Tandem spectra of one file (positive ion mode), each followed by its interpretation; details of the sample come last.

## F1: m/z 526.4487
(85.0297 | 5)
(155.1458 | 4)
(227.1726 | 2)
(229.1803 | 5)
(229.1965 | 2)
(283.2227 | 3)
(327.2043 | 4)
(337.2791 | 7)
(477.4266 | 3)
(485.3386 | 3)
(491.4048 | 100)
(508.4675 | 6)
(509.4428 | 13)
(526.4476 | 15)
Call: The ion is C31H60NO5+. This scan alone may not settle the call. Eluted at 5.8 min.

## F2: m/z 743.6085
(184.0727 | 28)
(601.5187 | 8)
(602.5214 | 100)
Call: The ion is C42H84N2O6P+. This scan alone may not settle the call. Eluted at 6.5 min.

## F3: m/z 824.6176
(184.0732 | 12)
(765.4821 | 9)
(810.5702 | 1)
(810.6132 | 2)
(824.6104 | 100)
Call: C47H87NO8P+; most likely C47H86NO8P as [M+H]+. No structure assigned. Class: Glycerophospholipids. Confidence 0.83. Eluted at 7.0 min.

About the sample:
Method: positive mode QTOF
Run type: pooled QC
Title: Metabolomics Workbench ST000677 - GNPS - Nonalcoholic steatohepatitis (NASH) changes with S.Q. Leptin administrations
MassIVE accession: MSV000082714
